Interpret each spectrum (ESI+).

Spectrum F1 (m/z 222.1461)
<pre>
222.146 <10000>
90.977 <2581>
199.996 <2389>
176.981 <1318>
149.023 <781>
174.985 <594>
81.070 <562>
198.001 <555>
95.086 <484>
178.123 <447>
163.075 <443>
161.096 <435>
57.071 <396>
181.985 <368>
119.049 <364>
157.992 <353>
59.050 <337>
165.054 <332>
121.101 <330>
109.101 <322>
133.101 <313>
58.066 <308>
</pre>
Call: Small ions: 109.101 C8H13+, 95.086 C7H11+, 81.070 C6H9+, 59.050 C3H7O+, 58.066 C3H8N+, 57.071 C4H9+. Elutes at 270 s.

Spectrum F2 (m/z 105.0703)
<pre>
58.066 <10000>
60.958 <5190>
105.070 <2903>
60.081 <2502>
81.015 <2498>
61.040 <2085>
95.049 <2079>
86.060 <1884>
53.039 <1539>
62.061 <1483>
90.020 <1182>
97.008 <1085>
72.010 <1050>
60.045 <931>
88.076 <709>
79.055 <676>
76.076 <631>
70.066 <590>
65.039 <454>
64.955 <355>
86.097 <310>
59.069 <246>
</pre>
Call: Tentative composition C8H9+. Possibly formed in the source. Much of the strong signal is not assigned to this ion. Elutes at 252 s.

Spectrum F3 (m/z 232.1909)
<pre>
83.086 <10000> C6H11+
69.070 <9138> C5H9+
174.128 <6720>
95.086 <4971> C7H11+
81.070 <4823> C6H9+
57.071 <4392> C4H9+
149.132 <3723> C11H17+ (loss of CH9NO3)
93.070 <3614> C7H9+
107.086 <3344> C8H11+
72.045 <3338> C3H6NO+
100.076 <3011> C5H10NO+
208.955 <2913>
55.055 <2912> C4H7+
97.065 <2805> C6H9O+
121.102 <2802> C9H13+
215.088 <2698>
109.101 <2648> C8H13+
111.080 <2413> C7H11O+
67.055 <2185> C5H7+
114.092 <2177> C6H12NO+
86.060 <2024> C4H8NO+
97.101 <1977> C7H13+
</pre>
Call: Likely formula C12H25NO3 ([M+H]+, ion C12H26NO3+). Elutes at 300 s.

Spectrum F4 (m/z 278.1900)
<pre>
278.190 <10000> C20H24N+ (precursor)
149.023 <4084>
233.132 <3223> C18H17+ (loss of C2H7N)
91.055 <2360> C7H7+
105.070 <2003> C8H9+
117.070 <1757> C9H9+
191.085 <890> C15H11+ (loss of C5H13N)
84.081 <632> C5H10N+
234.135 <608>
155.085 <564> C12H11+
57.071 <507> C4H9+
218.109 <399>
205.101 <372> C16H13+ (loss of C4H11N)
71.086 <295> C5H11+
80.948 <285>
58.066 <246> C3H8N+
213.922 <211>
179.085 <204> C14H11+ (loss of C6H13N)
235.169 <200>
204.043 <182>
129.070 <172> C10H9+
223.132 <163>
</pre>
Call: Ion formula C20H24N+; adduct and structure open. Likely class: Dibenzocycloheptenes. Elutes at 287 s.

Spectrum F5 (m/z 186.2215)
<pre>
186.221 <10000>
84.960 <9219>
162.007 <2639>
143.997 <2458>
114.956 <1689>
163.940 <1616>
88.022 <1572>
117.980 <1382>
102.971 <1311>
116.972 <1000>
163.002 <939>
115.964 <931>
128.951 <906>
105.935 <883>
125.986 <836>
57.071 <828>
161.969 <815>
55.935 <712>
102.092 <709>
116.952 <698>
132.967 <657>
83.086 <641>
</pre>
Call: Tentative composition C12H28N+. This spectrum alone may not be enough to confirm it. Much of the strong signal is not assigned to this ion. Elutes at 257 s.

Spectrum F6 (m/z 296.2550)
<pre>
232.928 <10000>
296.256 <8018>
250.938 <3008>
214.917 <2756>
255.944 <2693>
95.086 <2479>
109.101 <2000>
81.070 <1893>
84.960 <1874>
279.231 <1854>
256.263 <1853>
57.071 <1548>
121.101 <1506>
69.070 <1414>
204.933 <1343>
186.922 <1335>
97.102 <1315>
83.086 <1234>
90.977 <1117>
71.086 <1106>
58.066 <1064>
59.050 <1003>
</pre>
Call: Tentative composition C16H35NNaO2+. Another ion of the same compound would help confirm this. Elutes at 318 s.

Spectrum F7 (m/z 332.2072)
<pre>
118.086 <10000> C5H12NO2+
124.112 <9282> C8H14N+
332.207 <9153> C16H30NO6+ (precursor)
56.050 <2424> C3H6N+
256.153 <2204> C13H22NO4+ (loss of C3H8O2)
308.898 <1449>
135.003 <1227>
123.117 <984> C9H15+
125.116 <530>
149.023 <505> C8H5O3+
95.086 <461> C7H11+
98.985 <341>
257.157 <304>
259.215 <299>
82.945 <299>
109.101 <289>
81.070 <286>
57.070 <285>
200.164 <275>
80.948 <274>
71.086 <269>
152.947 <260>
</pre>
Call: Likely formula C16H29NO6 ([M+H]+, ion C16H30NO6+). Elutes at 266 s.

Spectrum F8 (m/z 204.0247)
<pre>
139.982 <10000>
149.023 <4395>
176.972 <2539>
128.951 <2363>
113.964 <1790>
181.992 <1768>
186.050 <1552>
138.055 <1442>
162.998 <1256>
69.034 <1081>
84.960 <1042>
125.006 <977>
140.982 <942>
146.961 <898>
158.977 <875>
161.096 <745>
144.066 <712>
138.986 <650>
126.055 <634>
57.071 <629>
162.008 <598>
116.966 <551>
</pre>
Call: No annotation. Elutes at 283 s.

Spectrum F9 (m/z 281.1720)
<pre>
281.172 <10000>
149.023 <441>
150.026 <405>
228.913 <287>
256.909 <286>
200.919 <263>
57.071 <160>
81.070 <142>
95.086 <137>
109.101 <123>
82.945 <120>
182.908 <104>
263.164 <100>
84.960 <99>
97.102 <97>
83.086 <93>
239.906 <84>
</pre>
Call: Tentative composition C14H26NaO4+. Elutes at 263 s.

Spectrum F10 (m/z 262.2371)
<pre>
262.237 <10000> C14H32NO3+ (precursor)
214.216 <2698> C13H28NO+ (loss of CH4O2)
57.071 <972> C4H9+
237.908 <858>
90.977 <648>
149.023 <609>
122.081 <575> C4H12NO3+
205.123 <517>
257.059 <488>
74.061 <423> C3H8NO+
58.066 <408> C3H8N+
95.086 <371> C7H11+
84.960 <361>
239.049 <355>
56.050 <336> C3H6N+
215.220 <322>
133.064 <304>
81.070 <302> C6H9+
179.117 <174>
88.076 <174> C4H10NO+
161.132 <170>
83.086 <160> C6H11+
</pre>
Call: Tentative composition C14H32NO3+. Elutes at 285 s.

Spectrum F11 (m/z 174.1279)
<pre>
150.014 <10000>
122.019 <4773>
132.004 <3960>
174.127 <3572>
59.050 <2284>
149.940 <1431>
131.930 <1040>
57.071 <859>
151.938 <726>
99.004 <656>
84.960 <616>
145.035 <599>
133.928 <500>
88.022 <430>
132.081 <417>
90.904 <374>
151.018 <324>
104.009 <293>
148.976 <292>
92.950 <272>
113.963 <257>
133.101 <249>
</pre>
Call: Tentative composition C12H16N+. This spectrum alone may not be enough to confirm it. Much of the strong signal is not assigned to this ion. Elutes at 315 s.

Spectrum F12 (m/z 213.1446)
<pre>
213.146 <10000> C7H21N2O5+ (precursor)
88.076 <6074> C4H10NO+
149.940 <1703>
172.097 <1613>
95.086 <1558>
81.070 <1499> C6H9+
131.930 <1288>
57.071 <1111> C4H9+
195.138 <1106>
149.133 <955>
83.086 <906> C6H11+
69.070 <851> C5H9+
177.127 <770>
70.066 <743> C4H8N+
149.960 <736>
172.977 <717>
135.117 <716>
85.065 <693> C5H9O+
67.055 <692> C5H7+
97.065 <690> C6H9O+
93.070 <666>
107.086 <611>
</pre>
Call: Tentative composition C7H21N2O5+. This spectrum alone may not be enough to confirm it. Elutes at 281 s.

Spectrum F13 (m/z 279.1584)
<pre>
149.023 <10000> C8H5O3+
233.132 <3749>
91.055 <2939> C7H7+
105.070 <2509> C8H9+
117.070 <2190> C9H9+
279.157 <1244> C16H23O4+ (precursor)
191.085 <1204> C15H11+ (loss of CH12O4)
57.071 <972> C4H9+
234.135 <817>
80.948 <807>
150.026 <740>
84.081 <665>
155.085 <638>
204.044 <514>
223.133 <492> C13H19O3+ (loss of C3H4O)
218.109 <488>
71.086 <478> C5H11+
167.033 <460> C8H7O4+
58.066 <432>
200.918 <406>
228.914 <395>
213.923 <374>
</pre>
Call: Likely formula C16H22O4 ([M+H]+, ion C16H23O4+). Likely class: Benzene and substituted derivatives. Elutes at 286 s.
Possible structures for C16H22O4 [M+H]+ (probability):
- Octyl hydrogen phthalate, CCCCCCCCOC(=O)c1ccccc1C(=O)O (0.12)
- something else (0.88)

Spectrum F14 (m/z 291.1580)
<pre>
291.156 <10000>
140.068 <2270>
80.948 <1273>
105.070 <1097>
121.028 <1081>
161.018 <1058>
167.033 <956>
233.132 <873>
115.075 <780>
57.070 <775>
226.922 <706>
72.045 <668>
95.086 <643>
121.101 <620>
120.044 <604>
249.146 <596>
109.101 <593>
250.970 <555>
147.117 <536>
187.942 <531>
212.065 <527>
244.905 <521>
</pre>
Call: Small ions: 147.117 C11H15+, 121.101 C9H13+, 109.101 C8H13+, 105.070 C8H9+, 95.086 C7H11+, 72.045 C3H6NO+, 57.070 C4H9+. Elutes at 300 s.

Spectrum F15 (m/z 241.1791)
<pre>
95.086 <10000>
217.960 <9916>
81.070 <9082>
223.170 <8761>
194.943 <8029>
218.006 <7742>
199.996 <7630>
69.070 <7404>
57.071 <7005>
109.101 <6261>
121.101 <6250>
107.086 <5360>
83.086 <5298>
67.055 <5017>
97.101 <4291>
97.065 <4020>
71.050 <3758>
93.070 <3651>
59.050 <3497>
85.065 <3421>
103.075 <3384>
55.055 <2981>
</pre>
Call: Losses from the precursor: H2O to 223.170. Small ions: 121.101 C9H13+, 109.101 C8H13+, 107.086 C8H11+, 97.101 C7H13+, 95.086 C7H11+, 93.070 C7H9+, 83.086 C6H11+, 81.070 C6H9+, 71.050 C4H7O+, 69.070 C5H9+, 67.055 C5H7+, 59.050 C3H7O+, 57.071 C4H9+, 55.055 C4H7+. Elutes at 284 s.

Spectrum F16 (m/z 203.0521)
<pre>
203.052 <10000> C12H11OS+ (precursor)
186.050 <2095> C12H10S+•
125.006 <1744> C6H5OS+ (*[S+]([O-])c1ccccc1)
139.982 <1337>
187.053 <330>
109.011 <283> C6H5S+ (loss of C6H6O)
162.998 <191>
160.964 <152>
132.969 <150>
138.055 <141>
137.987 <139>
161.096 <113>
125.096 <104>
84.960 <102>
157.025 <101>
162.007 <101>
69.034 <98> C4H5O+
148.019 <96>
138.986 <93>
128.951 <93>
116.975 <86>
57.071 <78>
</pre>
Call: [M+H]+ of C12H10OS, probably Diphenylsulfoxide, [O-][S+](c1ccccc1)c1ccccc1. Elutes at 286 s.
Possible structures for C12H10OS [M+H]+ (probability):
- Diphenylsulfoxide, [O-][S+](c1ccccc1)c1ccccc1 (0.87)
- something else (0.13)

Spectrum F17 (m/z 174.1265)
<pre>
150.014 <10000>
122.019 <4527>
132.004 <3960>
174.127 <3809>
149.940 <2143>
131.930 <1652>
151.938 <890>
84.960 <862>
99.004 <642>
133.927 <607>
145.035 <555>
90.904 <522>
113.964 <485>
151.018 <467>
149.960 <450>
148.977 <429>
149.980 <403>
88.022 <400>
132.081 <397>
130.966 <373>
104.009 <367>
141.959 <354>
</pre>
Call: Tentative composition C12H16N+. This spectrum alone may not be enough to confirm it. Much of the strong signal is not assigned to this ion. Elutes at 270 s.

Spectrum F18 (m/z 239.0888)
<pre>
239.089 <10000> C10H16NaO5+ (precursor)
89.060 <7061> C4H9O2+
163.075 <3223> C10H11O2+ (loss of H5NaO3)
105.034 <2942> C7H5O+
133.086 <2693> C6H13O3+
95.086 <2406> C7H11+
81.070 <2177> C6H9+
109.101 <1841> C8H13+
59.050 <1804> C3H7O+
57.071 <1740> C4H9+
216.054 <1346>
83.086 <1292> C6H11+
198.001 <1207>
216.011 <1146>
84.960 <1064>
69.070 <1012> C5H9+
107.086 <1010> C8H11+
123.117 <976>
67.055 <901> C5H7+
90.977 <807>
221.153 <771>
71.050 <767> C4H7O+
</pre>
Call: Tentative composition C10H16NaO5+. Elutes at 289 s.

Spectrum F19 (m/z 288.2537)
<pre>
113.060 <10000> C6H9O2+
288.253 <7354> C16H34NO3+ (precursor)
116.071 <2629> C5H10NO2+
90.977 <2156>
102.055 <982> C4H8NO2+
220.934 <835>
114.063 <706>
60.056 <643>
69.034 <570> C4H5O+
237.909 <427>
88.076 <388>
222.899 <351>
57.071 <341>
84.960 <283>
240.911 <242>
270.243 <235>
242.247 <228>
71.086 <223>
124.087 <212>
166.098 <202>
</pre>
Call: Likely formula C16H33NO3 ([M+H]+, ion C16H34NO3+). Elutes at 325 s.

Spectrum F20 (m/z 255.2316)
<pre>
195.138 <10000>
232.928 <9019>
57.071 <5996> C4H9+
95.086 <5288> C7H11+
109.101 <4485> C8H13+
69.070 <4192> C5H9+
83.086 <4114> C6H11+
81.070 <4001> C6H9+
121.101 <3723> C9H13+
84.960 <3647>
71.086 <3494> C5H11+
97.102 <3286> C7H13+
135.117 <3108> C10H15+
214.917 <3025>
107.086 <2761> C8H11+
219.211 <2432> C16H27+ (loss of 2 H2O)
149.133 <2363>
250.938 <2118>
237.220 <2058> C16H29O+ (loss of H2O)
158.928 <2008>
186.922 <1978>
67.055 <1964> C5H7+
</pre>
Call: Ion formula C16H31O2+; adduct and structure open. Elutes at 277 s.

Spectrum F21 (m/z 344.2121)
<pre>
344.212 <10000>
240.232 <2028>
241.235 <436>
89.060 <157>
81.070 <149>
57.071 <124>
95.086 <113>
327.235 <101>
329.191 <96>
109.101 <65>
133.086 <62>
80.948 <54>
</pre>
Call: Small ions: 95.086 C7H11+, 89.060 C4H9O2+, 81.070 C6H9+, 57.071 C4H9+. Elutes at 328 s.

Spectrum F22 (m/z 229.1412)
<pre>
229.141 <10000> C10H22NaO4+ (precursor)
163.940 <2119>
95.086 <2015> C7H11+
186.956 <1295>
175.148 <1066>
109.102 <1013> C8H13+
81.070 <1000> C6H9+
83.086 <959> C6H11+
128.951 <957>
124.087 <727>
181.951 <723>
60.045 <688>
69.071 <661> C5H9+
97.102 <555> C7H13+
67.055 <542> C5H7+
57.071 <496> C4H9+
85.065 <473> C5H9O+
193.158 <469>
105.935 <467>
163.965 <386>
212.165 <357>
133.101 <350> C10H13+ (loss of H9NaO4)
</pre>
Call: Tentative composition C10H22NaO4+. This spectrum alone may not be enough to confirm it. Elutes at 306 s.

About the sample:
Instrument: Q Exactive
Sample metadata: method: polar-C18, positive PRM, Q Exactive Plus; run type: blank
Title: Massive UTEP BB Pos PRM 04192019
MassIVE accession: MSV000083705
